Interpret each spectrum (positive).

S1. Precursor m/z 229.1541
70.0671 / 0.21, 84.9597 / 0.19, 86.0970 / 0.05 C5H12N+, 102.9713 / 0.05, 114.0538 / 0.15, 119.0833 / 0.05, 142.0860 / 1.00 C7H12NO2+, 143.0863 / 0.06, 170.0791 / 0.06, 229.1554 / 0.66 C11H21N2O3+ precursor
-> Tentatively Tmap, CC(C(=O)N1CCCC1C(=O)[O-])[N+](C)(C)C (C11H21N2O3, [M]+). This scan alone may not settle the call. Retention 1.0 min.
Possible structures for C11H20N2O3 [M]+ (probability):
- Tmap, CC(C(=O)N1CCCC1C(=O)[O-])[N+](C)(C)C (54%)
- none of these (46%)

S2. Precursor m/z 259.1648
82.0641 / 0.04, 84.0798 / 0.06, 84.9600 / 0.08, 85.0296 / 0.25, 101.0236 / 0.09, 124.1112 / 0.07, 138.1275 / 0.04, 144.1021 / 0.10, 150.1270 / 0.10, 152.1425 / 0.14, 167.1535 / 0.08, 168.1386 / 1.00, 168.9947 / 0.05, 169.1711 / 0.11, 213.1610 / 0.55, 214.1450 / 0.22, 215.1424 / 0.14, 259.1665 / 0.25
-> The ion is C12H23N2O4+. This scan alone may not settle the call. Retention 0.4 min.

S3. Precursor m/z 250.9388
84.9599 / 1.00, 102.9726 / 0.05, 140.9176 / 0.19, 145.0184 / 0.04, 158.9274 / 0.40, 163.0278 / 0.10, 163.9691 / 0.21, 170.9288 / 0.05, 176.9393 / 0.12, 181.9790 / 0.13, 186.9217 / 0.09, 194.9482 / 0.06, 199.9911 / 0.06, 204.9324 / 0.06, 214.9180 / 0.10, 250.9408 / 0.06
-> Reads as inorganic or metal-containing ion. Retention 0.2 min.

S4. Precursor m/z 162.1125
84.9600 / 1.00, 85.0291 / 0.37 C4H5O2+, 102.0917 / 0.73 C5H12NO+, 102.9699 / 0.10, 103.0394 / 0.53 C4H7O3+, 103.0947 / 0.05, 162.1126 / 0.66 C7H16NO3+ precursor
-> The ion is C7H16NO3+. This scan alone may not settle the call. Retention 0.3 min.

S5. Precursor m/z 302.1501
130.0656 / 0.06 C9H8N+, 132.0653 / 0.04 C5H10NO3+, 136.0733 / 0.04, 148.0758 / 0.22 C9H10NO+, 170.0844 / 0.04, 176.0716 / 0.05 C10H10NO2+, 180.0806 / 0.14 C13H10N+, 197.1071 / 0.09 C13H13N2+, 199.1223 / 0.05 C13H15N2+, 226.0857 / 0.06 C14H12NO2+, 243.1122 / 1.00 C14H15N2O2+, 244.1153 / 0.16
-> Likely trp-pro, NC(Cc1c[nH]c2ccccc12)C(=O)N1CCCC1C(=O)O or a close isomer (C16H19N3O3, [M+H]+). Class: Carboxylic acids and derivatives. This scan alone may not settle the call. Retention 2.9 min.
Possible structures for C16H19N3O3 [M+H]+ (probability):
- trp-pro, NC(Cc1c[nH]c2ccccc12)C(=O)N1CCCC1C(=O)O (70%)
- none of these (30%)

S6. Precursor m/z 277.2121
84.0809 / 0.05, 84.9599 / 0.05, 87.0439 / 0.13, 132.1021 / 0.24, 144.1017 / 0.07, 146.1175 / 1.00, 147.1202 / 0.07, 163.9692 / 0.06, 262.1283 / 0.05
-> Low-mass fragments fit 146.1175 C7H16NO2+, 144.1017 C7H14NO2+, 132.1021 C6H14NO2+, 87.0439 C4H7O2+, 84.0809 C5H10N+. Formula candidates: C13H29N2O4+ (50% of fragment height). Retention 0.3 min.

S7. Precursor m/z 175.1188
70.0654 / 1.00 C4H8N+, 71.0677 / 0.10, 72.0803 / 0.07 C4H10N+, 82.9795 / 0.07, 83.0603 / 0.10 C4H7N2+, 84.0454 / 0.10 C4H6NO+, 84.0811 / 0.25 C5H10N+, 84.9597 / 0.47, 98.9751 / 0.13, 105.0063 / 0.08, 116.0702 / 0.12 C5H10NO2+, 117.0562 / 0.08, 126.0246 / 0.06, 130.0974 / 0.13 C5H12N3O+, 131.0009 / 0.18, 138.9364 / 0.07, 149.0131 / 0.12, 163.9682 / 0.11
-> Tentatively Arginine, NC(N)=NCCCC(N)C(=O)O (C6H14N4O2, [M+H]+). Retention 0.3 min.
Possible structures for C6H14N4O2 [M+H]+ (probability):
- Arginine, NC(N)=NCCCC(N)C(=O)O (63%)
- none of these (37%)

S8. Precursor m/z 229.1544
70.0652 / 0.36 C4H8N+, 84.0459 / 0.06, 84.0826 / 0.08, 84.9611 / 0.11, 96.0822 / 0.08, 98.9748 / 0.15, 112.0488 / 0.07, 114.0560 / 0.08 C5H8NO2+, 115.0502 / 0.12 C4H7N2O2+, 116.0694 / 0.10, 124.0777 / 0.14, 125.0709 / 0.19 C6H9N2O+, 130.0877 / 0.07, 142.0865 / 0.85 C7H12NO2+, 186.9792 / 0.06, 196.0619 / 0.13, 204.9869 / 0.05, 229.1550 / 1.00 C11H21N2O3+ precursor
-> Best ion formula, uncertain: C11H21N2O3+. This scan alone may not settle the call. Retention 0.4 min.
Possible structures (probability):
- Tmap, CC(C(=O)N1CCCC1C(=O)[O-])[N+](C)(C)C as [M]+ (30%)
- C[N+](C)(C)CCC(=O)N1CCCC1C(=O)O as [M]+ (in silico) (4%)
- none of these (66%)

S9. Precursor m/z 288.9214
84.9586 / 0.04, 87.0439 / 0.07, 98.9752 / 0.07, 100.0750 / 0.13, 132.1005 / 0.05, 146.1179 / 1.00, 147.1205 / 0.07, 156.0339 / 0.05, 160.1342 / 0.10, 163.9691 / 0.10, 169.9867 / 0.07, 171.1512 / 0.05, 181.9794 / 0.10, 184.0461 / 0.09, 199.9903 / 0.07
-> Low-mass fragments fit 87.0439 C4H7O2+. Retention 0.3 min.

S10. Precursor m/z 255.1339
82.0643 / 0.05 C5H8N+, 84.0806 / 0.12 C5H10N+, 91.0551 / 0.05 C7H7+, 94.0667 / 0.04, 119.0731 / 0.05, 120.0809 / 0.18 C8H10N+, 122.0582 / 0.05, 132.0799 / 0.08 C9H10N+, 133.0868 / 0.15 C6H13O3+, 134.0981 / 0.08, 143.0736 / 0.04, 146.0954 / 0.12, 148.1115 / 1.00 C10H14N+, 149.1162 / 0.11, 158.0965 / 0.24 C11H12N+, 163.1228 / 0.07 C10H15N2+, 175.1217 / 0.18, 176.1110 / 0.05
-> Ion C12H19N2O4+, likely [M+H]+ of C12H18N2O4; structure open. Retention 2.9 min.
Possible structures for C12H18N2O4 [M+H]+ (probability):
- pyrraline, NC(CCCCn1c(C=O)ccc1CO)C(=O)O (30%)
- none of these (70%)

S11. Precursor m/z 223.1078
70.0675 / 0.05, 120.0806 / 1.00 C8H10N+, 121.0819 / 0.06, 142.9927 / 0.05, 148.9796 / 0.04, 161.0046 / 0.20, 166.0850 / 0.09, 179.0117 / 0.20, 197.0232 / 0.07
-> [M+H]+ of C11H14N2O3; a weak lead is Glycyl-phenylalanine, NCC(=O)NC(Cc1ccccc1)C(=O)O or something close to it. Class: Carboxylic acids and derivatives. Retention 2.7 min.
Possible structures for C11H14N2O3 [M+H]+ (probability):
- Glycyl-phenylalanine, NCC(=O)NC(Cc1ccccc1)C(=O)O (55%)
- none of these (45%)

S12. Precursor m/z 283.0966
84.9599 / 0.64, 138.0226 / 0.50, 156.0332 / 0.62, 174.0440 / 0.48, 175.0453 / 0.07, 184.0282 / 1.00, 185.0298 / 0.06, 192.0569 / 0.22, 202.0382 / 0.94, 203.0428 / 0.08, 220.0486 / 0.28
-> Likely calcium adduct ion: CaC11H19N2O4+. Retention 1.3 min.

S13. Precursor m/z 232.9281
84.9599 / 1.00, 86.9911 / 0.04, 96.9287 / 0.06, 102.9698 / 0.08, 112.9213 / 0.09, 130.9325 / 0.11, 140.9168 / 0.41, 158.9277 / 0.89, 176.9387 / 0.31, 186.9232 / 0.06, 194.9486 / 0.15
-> Reads as inorganic or metal-containing ion. Retention 0.2 min.

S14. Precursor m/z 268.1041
103.0536 / 0.07, 120.0805 / 0.37 C8H10N+, 121.0842 / 0.34, 135.0309 / 0.23 C5H3N4O+, 152.0569 / 1.00 C5H6N5O+, 153.0425 / 0.08, 166.0857 / 0.09
-> Tentatively 2'-Deoxyguanosine, N=c1nc(O)c2ncn(C3CC(O)C(CO)O3)c2[nH]1 (C10H13N5O4, [M+H]+). Class: Purine nucleosides. Retention 1.2 min.
Possible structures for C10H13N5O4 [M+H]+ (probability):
- 2'-Deoxyguanosine, N=c1nc(O)c2ncn(C3CC(O)C(CO)O3)c2[nH]1 (57%)
- Nc1nc(=O)c2ncn(C3OC(CO)CC3O)c2[nH]1 (4%)
- none of these (39%)

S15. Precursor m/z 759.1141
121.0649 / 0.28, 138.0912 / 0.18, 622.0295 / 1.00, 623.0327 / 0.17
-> Low-mass fragments fit 138.0912 C8H12NO+, 121.0649 C8H9O+. Retention 0.5 min.

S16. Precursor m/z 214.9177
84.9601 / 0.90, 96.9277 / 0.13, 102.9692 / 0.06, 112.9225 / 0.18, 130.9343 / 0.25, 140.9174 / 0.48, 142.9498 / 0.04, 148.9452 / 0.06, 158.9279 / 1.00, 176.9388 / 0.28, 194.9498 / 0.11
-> Reads as inorganic or metal-containing ion. Retention 0.2 min.

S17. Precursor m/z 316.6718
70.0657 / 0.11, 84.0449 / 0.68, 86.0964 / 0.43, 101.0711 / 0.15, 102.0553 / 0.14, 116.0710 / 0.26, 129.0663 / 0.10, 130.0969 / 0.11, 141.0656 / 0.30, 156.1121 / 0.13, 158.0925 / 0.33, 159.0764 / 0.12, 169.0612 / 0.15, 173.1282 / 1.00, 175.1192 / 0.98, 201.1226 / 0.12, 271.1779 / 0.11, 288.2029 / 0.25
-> Low-mass fragments fit 116.0710 C5H10NO2+, 102.0553 C4H8NO2+, 101.0711 C4H9N2O+, 86.0964 C5H12N+, 84.0449 C4H6NO+, 70.0657 C4H8N+. Often a marker: 86.0964 (leucine or isoleucine immonium), 84.0449 (glutamate or glutamine fragment); isomers are possible. Retention 2.9 min.

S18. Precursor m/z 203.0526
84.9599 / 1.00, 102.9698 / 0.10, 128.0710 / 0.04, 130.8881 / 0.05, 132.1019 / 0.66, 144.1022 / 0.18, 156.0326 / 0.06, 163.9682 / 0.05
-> Best ion formula, uncertain: C6H12NaO6+. Possibly formed in the source. Some main peaks are unassigned, so the spectrum may be mixed. Retention 0.3 min.

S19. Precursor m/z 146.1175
60.0820 / 0.05, 84.0807 / 0.05 C5H10N+, 84.9608 / 0.04, 87.0443 / 1.00 C4H7O2+, 88.0476 / 0.05, 144.1018 / 0.13, 146.1168 / 0.26 C7H16NO2+ precursor
-> Tentatively Acetylcholine, CC(=O)OCC[N+](C)(C)C (C7H16NO2, [M]+). Retention 0.3 min.
Possible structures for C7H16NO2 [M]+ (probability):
- Acetylcholine, CC(=O)OCC[N+](C)(C)C (57%)
- Deoxycarnitine, C[N+](C)(C)CCCC(=O)O (9%)
- none of these (34%)

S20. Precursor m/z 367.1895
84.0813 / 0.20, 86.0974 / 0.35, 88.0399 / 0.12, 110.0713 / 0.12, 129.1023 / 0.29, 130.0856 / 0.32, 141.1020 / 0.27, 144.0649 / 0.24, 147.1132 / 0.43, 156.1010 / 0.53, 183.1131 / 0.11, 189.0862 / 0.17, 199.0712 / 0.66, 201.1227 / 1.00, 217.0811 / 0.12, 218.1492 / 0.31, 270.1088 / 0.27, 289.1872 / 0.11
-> Low-mass fragments fit 147.1132 C6H15N2O2+, 141.1020 C7H13N2O+, 129.1023 C6H13N2O+, 110.0713 C5H8N3+, 88.0399 C3H6NO2+, 84.0813 C5H10N+. Often a marker: 84.0813 (lysine or pipecolate immonium); isomers are possible. Retention 3.0 min.

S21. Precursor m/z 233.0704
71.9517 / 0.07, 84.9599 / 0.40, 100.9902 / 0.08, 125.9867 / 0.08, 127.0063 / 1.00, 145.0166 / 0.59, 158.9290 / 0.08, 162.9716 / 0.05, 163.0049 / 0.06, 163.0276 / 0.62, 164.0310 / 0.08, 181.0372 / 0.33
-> Likely calcium adduct ion: CaC8H17O5+. Retention 2.5 min.

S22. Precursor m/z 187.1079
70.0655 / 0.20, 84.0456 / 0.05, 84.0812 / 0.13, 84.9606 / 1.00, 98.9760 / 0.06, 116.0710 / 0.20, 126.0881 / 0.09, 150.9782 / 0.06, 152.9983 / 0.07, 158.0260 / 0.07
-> The ion is C8H15N2O3+. Possibly formed in the source. Some main peaks are unassigned, so the spectrum may be mixed. Retention 0.4 min.

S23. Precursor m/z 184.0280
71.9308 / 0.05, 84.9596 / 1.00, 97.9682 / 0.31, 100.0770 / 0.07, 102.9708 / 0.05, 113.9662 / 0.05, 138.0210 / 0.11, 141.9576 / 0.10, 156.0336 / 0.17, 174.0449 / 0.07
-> Reads as inorganic or metal-containing ion. Retention 1.4 min.

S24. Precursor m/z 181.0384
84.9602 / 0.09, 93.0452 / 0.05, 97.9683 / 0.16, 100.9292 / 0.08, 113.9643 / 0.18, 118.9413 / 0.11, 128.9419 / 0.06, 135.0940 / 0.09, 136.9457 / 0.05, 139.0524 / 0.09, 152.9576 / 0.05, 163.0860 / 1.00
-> Reads as inorganic or metal-containing ion. This scan alone may not settle the call. Retention 1.2 min.

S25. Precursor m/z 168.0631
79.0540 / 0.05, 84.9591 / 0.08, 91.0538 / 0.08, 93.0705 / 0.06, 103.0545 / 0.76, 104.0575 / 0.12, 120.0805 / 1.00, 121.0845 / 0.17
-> Unknown. Retention 1.1 min.

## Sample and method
Sample origin: Acinonyx jubatus
MS platform: maXis
Health: healthy
Time: DAY 4
Method: C18 positive ESI maXis
Treatment: diet change to new meat diet
Material: feces
Data set: SEED - Cheetah diet / liver necrosis study -- data with LC RT shift
Repository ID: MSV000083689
